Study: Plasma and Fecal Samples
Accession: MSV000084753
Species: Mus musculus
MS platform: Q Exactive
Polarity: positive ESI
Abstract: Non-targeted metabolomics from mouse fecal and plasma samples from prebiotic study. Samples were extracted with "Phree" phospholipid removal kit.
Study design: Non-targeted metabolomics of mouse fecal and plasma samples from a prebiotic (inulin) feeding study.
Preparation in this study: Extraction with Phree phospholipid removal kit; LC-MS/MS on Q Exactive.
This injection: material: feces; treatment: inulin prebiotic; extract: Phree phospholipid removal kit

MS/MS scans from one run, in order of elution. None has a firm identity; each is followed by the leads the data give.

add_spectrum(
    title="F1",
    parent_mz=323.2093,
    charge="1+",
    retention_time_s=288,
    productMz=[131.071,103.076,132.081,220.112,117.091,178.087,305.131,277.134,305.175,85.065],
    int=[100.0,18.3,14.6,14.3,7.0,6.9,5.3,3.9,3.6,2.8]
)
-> By mass alone: 132.081 C9H10N+, 131.071 C6H11O3+, 117.091 C6H13O2+, 103.076 C5H11O2+.

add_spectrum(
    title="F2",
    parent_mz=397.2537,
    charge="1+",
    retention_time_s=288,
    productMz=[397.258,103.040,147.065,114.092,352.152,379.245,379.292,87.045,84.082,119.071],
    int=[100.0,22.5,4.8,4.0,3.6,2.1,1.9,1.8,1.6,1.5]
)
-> Tentative formulas, best first: C17H37N2O8+ 0.12. By mass alone: 119.071 C5H11O3+, 114.092 C6H12NO+, 103.040 C4H7O3+, 87.045 C4H7O2+, 84.082 C5H10N+.

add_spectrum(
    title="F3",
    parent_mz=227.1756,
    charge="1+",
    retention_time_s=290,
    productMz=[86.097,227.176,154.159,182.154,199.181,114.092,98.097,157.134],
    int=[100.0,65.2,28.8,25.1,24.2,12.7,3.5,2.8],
    ion=["C5H12N+","C12H23N2O2+ (precursor)","C10H20N+ (loss of C2H3NO2)","C11H20NO+ (loss of CH3NO)","C11H23N2O+ (loss of CO)","C6H12NO+","",""]
)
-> [M+H]+ of C12H22N2O2; a weak lead is Cyclo(L-leucyl-leucyl), CC(C)CC1NC(=O)C(CC(C)C)NC1=O or something close to it.
Ranked candidates for C12H22N2O2 [M+H]+: Cyclo(L-leucyl-leucyl), CC(C)CC1NC(=O)C(CC(C)C)NC1=O 0.51; Cyclo-(Leu-Ile), CCC(C)C1N=C(O)C(CC(C)C)N=C1O 0.04; other 0.45

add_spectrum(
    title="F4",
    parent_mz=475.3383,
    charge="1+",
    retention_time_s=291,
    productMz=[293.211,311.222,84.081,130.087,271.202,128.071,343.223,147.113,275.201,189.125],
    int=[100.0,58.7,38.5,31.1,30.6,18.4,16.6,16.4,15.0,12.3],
    ion=["","C18H31O4+","C5H10N+","C6H12NO2+","C14H27N2O3+","C6H10NO2+","C17H31N2O5+","C6H15N2O2+","","C8H17N2O3+"]
)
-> Ion formula probably C24H47N2O7+.

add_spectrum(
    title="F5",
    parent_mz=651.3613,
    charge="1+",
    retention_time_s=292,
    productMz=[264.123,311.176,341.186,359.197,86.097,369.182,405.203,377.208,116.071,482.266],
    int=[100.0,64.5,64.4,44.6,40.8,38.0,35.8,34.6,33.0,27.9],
    ion=["C14H18NO4+","C19H23N2O2+","C20H25N2O3+","C20H27N2O4+","C5H12N+","C21H25N2O4+","C21H29N2O6+","C20H29N2O5+","C5H10NO2+",""]
)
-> C32H51N4O10+; most likely C32H50N4O10 as [M+H]+. No structure assigned.

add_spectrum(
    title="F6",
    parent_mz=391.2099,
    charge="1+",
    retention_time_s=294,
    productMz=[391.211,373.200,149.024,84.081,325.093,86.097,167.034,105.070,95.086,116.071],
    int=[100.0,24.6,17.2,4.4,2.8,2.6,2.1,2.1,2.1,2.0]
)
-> Mass differences fit H2O to 373.200. By mass alone: 116.071 C5H10NO2+, 105.070 C8H9+, 95.086 C7H11+, 86.097 C5H12N+, 84.081 C5H10N+. Commonly read as 84.081 (lysine or pipecolate immonium), though other structures fit.

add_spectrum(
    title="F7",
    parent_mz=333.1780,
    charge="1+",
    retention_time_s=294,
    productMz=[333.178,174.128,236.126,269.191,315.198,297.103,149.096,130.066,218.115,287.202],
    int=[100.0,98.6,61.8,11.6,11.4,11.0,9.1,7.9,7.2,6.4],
    ion=["C16H26N2NaO4+ (precursor)","C12H16N+","C11H19NNaO3+ (loss of C5H7NO)","","","","C10H13O+","C9H8N+","C11H17NNaO2+",""]
)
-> C16H26N2NaO4+; most likely C16H26N2O4 as [M+Na]+. No structure assigned. A better scan would help confirm this.
Ranked candidates for C16H26N2O4 [M+Na]+: O=C(CCC(=O)N1CCCC1C(=O)O)NC1CCCCCC1 0.14; other 0.86

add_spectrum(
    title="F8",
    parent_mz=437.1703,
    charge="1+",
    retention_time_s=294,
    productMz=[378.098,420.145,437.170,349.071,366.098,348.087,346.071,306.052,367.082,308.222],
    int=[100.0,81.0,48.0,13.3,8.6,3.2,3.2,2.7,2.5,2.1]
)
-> Tentative formulas, best first: C24H25N2O6+ 0.59; C16H29N4O8S+ 0.32. If C24H25N2O6+: assigned ions: 420.145 C24H22NO6+, 378.098 C21H16NO6+, 366.098 C20H16NO6+, 349.071 C20H13O6+. Mass differences fit NH3 to 420.145, C3H9N to 378.098.

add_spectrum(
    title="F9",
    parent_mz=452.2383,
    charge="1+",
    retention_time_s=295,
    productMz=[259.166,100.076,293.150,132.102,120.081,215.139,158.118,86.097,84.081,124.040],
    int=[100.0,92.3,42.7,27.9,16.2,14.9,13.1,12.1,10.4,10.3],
    ion=["C12H23N2O4+","C5H10NO+","C15H21N2O4+","C6H14NO2+","C8H10N+","C10H19N2O3+","C8H16NO2+","C5H12N+","C5H10N+","C6H6NO2+"]
)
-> Ion formula probably C22H34N3O7+.

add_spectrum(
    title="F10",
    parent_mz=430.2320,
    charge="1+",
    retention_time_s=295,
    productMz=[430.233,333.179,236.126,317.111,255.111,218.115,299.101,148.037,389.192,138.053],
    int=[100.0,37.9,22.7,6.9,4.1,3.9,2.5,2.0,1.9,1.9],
    ion=["C21H33N3NaO5+ (precursor)","C16H26N2NaO4+ (loss of C5H7NO)","C11H19NNaO3+","C14H18N2NaO5+","C13H16N2NaO2+","C11H17NNaO2+","C14H16N2NaO4+","C6H7NNaO2+","","C5H9NNaO2+"]
)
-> C21H33N3NaO5+; most likely C21H33N3O5 as [M+Na]+. No structure assigned.
Ranked candidates for C21H33N3O5 [M+Na]+: CC(C)CCC(=O)N1CCCC1C(=O)N1CCCC1C(=O)N1CCCC1C(=O)O (in silico) 0.11; other 0.89

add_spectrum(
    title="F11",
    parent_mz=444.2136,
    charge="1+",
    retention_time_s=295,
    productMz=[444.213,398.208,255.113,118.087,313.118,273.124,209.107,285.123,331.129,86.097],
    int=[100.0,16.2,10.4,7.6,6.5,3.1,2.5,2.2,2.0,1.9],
    ion=["C23H30N3O6+ (precursor)","C22H28N3O4+ (loss of CH2O2)","C15H15N2O2+","C5H12NO2+","C17H17N2O4+","C15H17N2O3+","C14H13N2+","C16H17N2O3+","C17H19N2O5+","C5H12N+"]
)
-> [M+H]+ of C23H29N3O6; a weak lead is CC(C)CC(NC(Cc1cncn1C(Cc1ccccc1)C1=COCO1)C(=O)O)C(=O)O or something close to it.
Ranked candidates for C23H29N3O6 [M+H]+: CC(C)CC(NC(Cc1cncn1C(Cc1ccccc1)C1=COCO1)C(=O)O)C(=O)O 0.51; other 0.49

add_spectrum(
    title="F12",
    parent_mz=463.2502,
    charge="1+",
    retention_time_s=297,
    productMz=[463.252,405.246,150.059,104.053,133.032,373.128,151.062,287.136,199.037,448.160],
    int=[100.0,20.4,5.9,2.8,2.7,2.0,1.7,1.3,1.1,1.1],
    ion=["C20H40NaO10+ (precursor)","C18H38NaO8+ (loss of C2H2O2)","","","","","","","",""]
)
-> C20H40NaO10+; most likely C20H40O10 as [M+Na]+. No structure assigned.
Ranked candidates for C20H40O10 [M+Na]+: CCCCOCCOCCOCCOCCOCCOCCOCCOCC(=O)O 0.45; other 0.55

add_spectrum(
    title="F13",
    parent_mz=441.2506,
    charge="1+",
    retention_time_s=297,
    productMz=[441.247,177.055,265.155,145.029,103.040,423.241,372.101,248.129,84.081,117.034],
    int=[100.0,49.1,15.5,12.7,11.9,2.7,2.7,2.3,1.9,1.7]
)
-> Tentative formulas, best first: C24H33N4O4+ 0.53. Top candidate: [M+H]+ of C24H32N4O4. If C24H33N4O4+: fragments: 423.241 C24H31N4O3+, 265.155 C14H21N2O3+, 248.129 C14H18NO3+, 177.055 C10H9O3+, 145.029 C9H5O2+, 103.040 C4H7O3+.

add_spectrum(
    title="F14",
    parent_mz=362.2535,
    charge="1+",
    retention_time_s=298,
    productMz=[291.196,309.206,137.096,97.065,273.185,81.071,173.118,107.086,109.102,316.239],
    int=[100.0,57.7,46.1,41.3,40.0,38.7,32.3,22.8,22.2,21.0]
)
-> Tentative formulas, best first: C18H36NO6+ 0.81. If C18H36NO6+: fragments: 309.206 C18H29O4+, 291.196 C18H27O3+, 273.185 C18H25O2+, 173.118 C9H17O3+, 137.096 C9H13O+, 109.102 C8H13+, 107.086 C8H11+, 97.065 C6H9O+, 81.071 C6H9+.

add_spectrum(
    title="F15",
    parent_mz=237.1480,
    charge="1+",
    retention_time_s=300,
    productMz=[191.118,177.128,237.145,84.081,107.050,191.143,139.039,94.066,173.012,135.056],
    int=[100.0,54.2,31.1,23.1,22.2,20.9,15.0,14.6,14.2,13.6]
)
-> Mass differences fit CH2O2 to 191.143, C2H4O2 to 177.128. By mass alone: 107.050 C7H7O+, 84.081 C5H10N+. Commonly read as 84.081 (lysine or pipecolate immonium), though other structures fit.
